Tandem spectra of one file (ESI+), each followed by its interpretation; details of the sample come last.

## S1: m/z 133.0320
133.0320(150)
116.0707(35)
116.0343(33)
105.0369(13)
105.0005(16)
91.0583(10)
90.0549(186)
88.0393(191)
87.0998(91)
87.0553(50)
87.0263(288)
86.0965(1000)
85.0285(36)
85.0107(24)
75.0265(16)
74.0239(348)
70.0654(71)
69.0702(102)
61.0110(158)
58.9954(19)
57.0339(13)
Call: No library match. No formula scored well. Neutral losses: CH2O2 to 87.0263. Fragments with one fitting formula: 69.0702 C5H9+. Observed at 0.3 min.

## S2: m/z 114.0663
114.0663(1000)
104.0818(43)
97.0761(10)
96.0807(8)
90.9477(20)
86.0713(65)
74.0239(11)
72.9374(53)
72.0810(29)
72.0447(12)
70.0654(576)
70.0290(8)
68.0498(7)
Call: Ion formula C4H8N3O+; adduct and structure open. Observed at 0.3 min.

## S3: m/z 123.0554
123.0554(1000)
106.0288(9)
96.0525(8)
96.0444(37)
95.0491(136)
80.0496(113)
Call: C6H6N2O, seen as [M+H]+; assigned to Nicotinamide, NC(=O)c1cccnc1. Likely class: Pyridines and derivatives. Observed at 0.3 min.
Candidates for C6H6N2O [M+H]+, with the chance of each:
- Nicotinamide, NC(=O)c1cccnc1: 0.93
- other: 0.07

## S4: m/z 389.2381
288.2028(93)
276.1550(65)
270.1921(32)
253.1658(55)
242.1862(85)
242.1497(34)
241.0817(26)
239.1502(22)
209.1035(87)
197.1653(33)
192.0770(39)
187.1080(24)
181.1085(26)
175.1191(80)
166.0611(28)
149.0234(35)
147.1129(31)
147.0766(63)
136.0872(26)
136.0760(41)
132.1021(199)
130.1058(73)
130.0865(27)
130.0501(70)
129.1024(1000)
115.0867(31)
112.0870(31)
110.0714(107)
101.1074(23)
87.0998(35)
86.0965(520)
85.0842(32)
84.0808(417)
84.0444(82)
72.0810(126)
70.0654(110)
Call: Tentatively Lys-Ile-Glu, CCC(C)C(NC(=O)C(N)CCCCN)C(=O)NC(CCC(=O)O)C(=O)O or a related isomer (C17H32N4O6, [M+H]+). Likely class: Polypeptides. Observed at 0.3 min.
Candidates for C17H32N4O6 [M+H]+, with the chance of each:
- Lys-Ile-Glu, CCC(C)C(NC(=O)C(N)CCCCN)C(=O)NC(CCC(=O)O)C(=O)O: 0.29
- Lys-Leu-Glu, CC(C)CC(NC(=O)C(N)CCCCN)C(=O)NC(CCC(=O)O)C(=O)O: 0.09
- other: 0.62

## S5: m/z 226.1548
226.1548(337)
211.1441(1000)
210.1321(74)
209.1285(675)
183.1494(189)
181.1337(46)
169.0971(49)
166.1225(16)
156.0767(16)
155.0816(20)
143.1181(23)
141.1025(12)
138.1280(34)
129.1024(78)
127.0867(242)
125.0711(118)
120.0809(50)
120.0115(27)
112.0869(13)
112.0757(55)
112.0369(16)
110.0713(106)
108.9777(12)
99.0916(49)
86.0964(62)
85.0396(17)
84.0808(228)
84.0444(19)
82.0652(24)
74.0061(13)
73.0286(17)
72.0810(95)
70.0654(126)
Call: Peaks explained: 209.1285 C11H17N2O2+, 127.0867 C6H11N2O+. Ion formula C11H20N3O2+; adduct and structure open. Observed at 0.4 min.
Candidates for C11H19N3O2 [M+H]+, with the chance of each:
- NCCCCC1NC(=O)C2CCCN2C1=O: 0.17
- other: 0.83

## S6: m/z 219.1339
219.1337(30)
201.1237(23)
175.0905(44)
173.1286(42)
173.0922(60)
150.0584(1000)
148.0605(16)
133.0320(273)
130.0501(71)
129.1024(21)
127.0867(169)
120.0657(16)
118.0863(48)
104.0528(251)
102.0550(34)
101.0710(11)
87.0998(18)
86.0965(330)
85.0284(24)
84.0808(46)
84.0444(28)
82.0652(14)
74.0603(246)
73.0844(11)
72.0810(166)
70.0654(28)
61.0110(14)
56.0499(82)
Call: Likely formula C9H18N2O4 ([M+H]+, ion C9H19N2O4+). Much of the strong signal is not assigned to this ion. Observed at 0.4 min.

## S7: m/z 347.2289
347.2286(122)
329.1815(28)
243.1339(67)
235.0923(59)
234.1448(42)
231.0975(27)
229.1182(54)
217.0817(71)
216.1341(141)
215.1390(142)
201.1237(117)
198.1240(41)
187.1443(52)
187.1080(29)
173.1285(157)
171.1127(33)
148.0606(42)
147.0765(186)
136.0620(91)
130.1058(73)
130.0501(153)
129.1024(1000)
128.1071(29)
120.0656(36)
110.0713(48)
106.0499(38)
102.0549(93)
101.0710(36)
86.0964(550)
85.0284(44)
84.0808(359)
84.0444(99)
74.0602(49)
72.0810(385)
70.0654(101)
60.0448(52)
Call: Tentatively Lys-Ile-Ser, CCC(C)C(NC(=O)C(N)CCCCN)C(=O)NC(CO)C(=O)O or a related isomer (C15H30N4O5, [M+H]+). Likely class: Polypeptides. Observed at 0.4 min.

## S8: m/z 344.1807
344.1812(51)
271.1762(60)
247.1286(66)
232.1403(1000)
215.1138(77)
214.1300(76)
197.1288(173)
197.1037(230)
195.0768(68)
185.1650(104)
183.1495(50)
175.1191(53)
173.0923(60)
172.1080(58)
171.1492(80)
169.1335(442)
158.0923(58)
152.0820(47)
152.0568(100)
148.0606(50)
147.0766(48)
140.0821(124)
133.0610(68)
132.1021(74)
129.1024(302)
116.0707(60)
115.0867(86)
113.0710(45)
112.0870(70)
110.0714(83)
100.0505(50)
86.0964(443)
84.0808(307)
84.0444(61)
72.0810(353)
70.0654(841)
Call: Fragments: 86.0964 C5H12N+, 70.0654 C4H8N+. Ion formula C15H26N3O6+; adduct and structure open. Observed at 0.4 min.

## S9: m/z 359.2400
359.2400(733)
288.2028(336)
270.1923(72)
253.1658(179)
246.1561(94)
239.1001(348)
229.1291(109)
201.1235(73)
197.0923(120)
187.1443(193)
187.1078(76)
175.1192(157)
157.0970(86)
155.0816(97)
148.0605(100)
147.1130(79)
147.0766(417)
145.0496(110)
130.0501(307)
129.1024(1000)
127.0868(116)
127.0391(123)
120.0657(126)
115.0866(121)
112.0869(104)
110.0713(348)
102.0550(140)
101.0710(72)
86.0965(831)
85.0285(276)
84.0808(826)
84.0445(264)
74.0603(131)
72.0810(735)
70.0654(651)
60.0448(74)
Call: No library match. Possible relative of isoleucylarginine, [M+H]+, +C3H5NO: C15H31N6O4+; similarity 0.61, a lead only. Candidate ion formulas, none certain: C15H31N6O4+, score 0.65. Top candidate: [M+H]+ of C15H30N6O4. Fragments with one fitting formula: 129.1024 C6H13N2O+, 86.0965 C5H12N+, 84.0808 C5H10N+. Often a marker: 86.0965 (leucine or isoleucine immonium), 84.0808 (lysine or pipecolate immonium); isomers are possible. Observed at 0.4 min.

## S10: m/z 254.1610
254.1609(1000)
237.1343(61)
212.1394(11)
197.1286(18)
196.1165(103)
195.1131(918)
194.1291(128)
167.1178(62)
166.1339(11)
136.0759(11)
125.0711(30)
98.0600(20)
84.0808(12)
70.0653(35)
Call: Fragment formulas: 195.1131 C10H15N2O2+, 194.1291 C10H16N3O+, 167.1178 C9H15N2O+. Tentatively Verpacamide A, NC(N)=NCCCC1NC(=O)C2CCCN2C1=O or a related isomer (C11H19N5O2, [M+H]+). Likely class: Carboxylic acids and derivatives. Observed at 0.4 min.
Candidates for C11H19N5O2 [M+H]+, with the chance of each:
- Verpacamide A, NC(N)=NCCCC1NC(=O)C2CCCN2C1=O: 0.60
- other: 0.40

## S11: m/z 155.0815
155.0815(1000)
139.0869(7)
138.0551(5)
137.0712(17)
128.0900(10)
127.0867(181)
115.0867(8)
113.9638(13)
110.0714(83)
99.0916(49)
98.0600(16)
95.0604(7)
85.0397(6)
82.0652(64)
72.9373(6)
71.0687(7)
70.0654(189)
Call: Main product ions: 137.0712 C7H9N2O+, 127.0867 C6H11N2O+, 99.0916 C5H11N2+, 98.0600 C5H8NO+, 82.0652 C5H8N+, 70.0654 C4H8N+. Likely Cyclo-prolylglycine, O=C1NCC(=O)N2CCCC12 or a close isomer (C7H10N2O2, [M+H]+). Likely class: Carboxylic acids and derivatives. Observed at 0.4 min.
Candidates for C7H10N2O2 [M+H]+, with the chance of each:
- Cyclo-prolylglycine, O=C1NCC(=O)N2CCCC12: 0.86
- other: 0.14

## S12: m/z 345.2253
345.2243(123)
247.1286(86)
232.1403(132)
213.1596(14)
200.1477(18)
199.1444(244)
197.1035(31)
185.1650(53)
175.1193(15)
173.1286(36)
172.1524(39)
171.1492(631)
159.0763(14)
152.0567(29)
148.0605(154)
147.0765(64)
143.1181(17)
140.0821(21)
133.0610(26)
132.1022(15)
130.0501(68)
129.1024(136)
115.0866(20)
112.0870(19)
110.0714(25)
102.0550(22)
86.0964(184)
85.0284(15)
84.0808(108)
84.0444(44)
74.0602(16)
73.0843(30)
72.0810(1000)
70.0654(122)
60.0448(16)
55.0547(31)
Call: Likely formula C14H28N6O4 ([M+H]+, ion C14H29N6O4+). A better scan would help confirm this. Observed at 0.4 min.

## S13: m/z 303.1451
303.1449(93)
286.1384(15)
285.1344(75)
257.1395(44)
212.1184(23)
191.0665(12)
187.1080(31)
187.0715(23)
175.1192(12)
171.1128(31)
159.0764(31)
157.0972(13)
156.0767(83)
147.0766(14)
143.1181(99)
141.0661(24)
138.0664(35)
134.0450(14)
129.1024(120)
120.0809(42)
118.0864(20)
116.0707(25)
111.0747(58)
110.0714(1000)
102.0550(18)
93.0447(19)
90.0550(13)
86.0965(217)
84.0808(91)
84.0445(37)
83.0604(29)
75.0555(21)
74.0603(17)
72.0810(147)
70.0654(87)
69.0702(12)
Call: Tentatively Histidinyl-Phenylalanine, NC(Cc1cnc[nH]1)C(=O)NC(Cc1ccccc1)C(=O)O or a related isomer (C15H18N4O3, [M+H]+). Likely class: Carboxylic acids and derivatives. Observed at 0.4 min.
Candidates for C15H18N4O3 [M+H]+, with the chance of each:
- Histidinyl-Phenylalanine, NC(Cc1cnc[nH]1)C(=O)NC(Cc1ccccc1)C(=O)O: 0.34
- Phe-his, NC(Cc1ccccc1)C(=O)NC(Cc1cnc[nH]1)C(=O)O: 0.05
- other: 0.61

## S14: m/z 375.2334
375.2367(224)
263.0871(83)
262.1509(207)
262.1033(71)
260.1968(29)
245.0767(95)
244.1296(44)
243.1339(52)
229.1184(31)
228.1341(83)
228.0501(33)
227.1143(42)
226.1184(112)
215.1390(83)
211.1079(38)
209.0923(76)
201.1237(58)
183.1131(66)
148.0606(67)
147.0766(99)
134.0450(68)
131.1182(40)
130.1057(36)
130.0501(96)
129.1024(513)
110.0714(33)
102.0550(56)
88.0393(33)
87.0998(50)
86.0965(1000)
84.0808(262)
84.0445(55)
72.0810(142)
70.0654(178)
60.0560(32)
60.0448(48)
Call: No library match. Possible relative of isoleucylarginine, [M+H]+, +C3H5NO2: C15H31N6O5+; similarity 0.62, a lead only. No formula scored well. Fragments with one fitting formula: 129.1024 C6H13N2O+, 86.0965 C5H12N+, 84.0808 C5H10N+. Often a marker: 86.0965 (leucine or isoleucine immonium), 84.0808 (lysine or pipecolate immonium); isomers are possible. Observed at 0.4 min.

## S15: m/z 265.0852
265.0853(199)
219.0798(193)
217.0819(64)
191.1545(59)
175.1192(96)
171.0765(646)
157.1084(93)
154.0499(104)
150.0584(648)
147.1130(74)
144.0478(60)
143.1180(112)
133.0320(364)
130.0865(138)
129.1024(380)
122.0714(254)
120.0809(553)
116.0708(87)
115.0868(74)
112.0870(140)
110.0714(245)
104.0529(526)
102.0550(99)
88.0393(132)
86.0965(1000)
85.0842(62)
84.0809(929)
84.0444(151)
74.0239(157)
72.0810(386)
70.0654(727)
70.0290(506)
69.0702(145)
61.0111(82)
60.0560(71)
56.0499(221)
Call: Tentatively CSCCC(NC(=O)CC(N)C(=O)O)C(=O)O or a related isomer (C9H16N2O5S, [M+H]+). Observed at 0.4 min.
Candidates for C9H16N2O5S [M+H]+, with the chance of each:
- CSCCC(NC(=O)CC(N)C(=O)O)C(=O)O: 0.38
- Asp-Met, CSCCC(NC(=O)C(N)CC(=O)O)C(=O)O: 0.13
- Methionyl-Aspartate, CSCCC(N)C(=O)NC(CC(=O)O)C(=O)O: 0.06
- other: 0.43

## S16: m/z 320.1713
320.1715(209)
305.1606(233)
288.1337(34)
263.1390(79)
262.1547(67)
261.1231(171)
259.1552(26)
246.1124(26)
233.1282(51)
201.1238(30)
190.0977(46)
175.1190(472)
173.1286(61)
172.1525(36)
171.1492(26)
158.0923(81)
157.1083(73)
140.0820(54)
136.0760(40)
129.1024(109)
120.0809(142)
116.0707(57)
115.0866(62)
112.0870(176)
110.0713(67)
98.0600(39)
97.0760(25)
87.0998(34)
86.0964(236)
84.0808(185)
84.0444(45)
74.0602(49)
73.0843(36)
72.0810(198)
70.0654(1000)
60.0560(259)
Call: Tentatively N=C(N)NCCCC1NC(=O)C(Cc2ccc(O)cc2)NC1=O or a related isomer (C15H21N5O3, [M+H]+). A better scan would help confirm this. Observed at 0.4 min.
Candidates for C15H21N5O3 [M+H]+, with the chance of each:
- N=C(N)NCCCC1NC(=O)C(Cc2ccc(O)cc2)NC1=O: 0.58
- other: 0.42

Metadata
Sample origin: Parabacteroides goldsteinii
Acquired on: Q Exactive
Preparation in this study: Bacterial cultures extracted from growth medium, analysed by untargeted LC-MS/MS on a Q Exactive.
Sample: strain: G000969835 | Parabacteroides goldsteinii CL02T12C30
Study: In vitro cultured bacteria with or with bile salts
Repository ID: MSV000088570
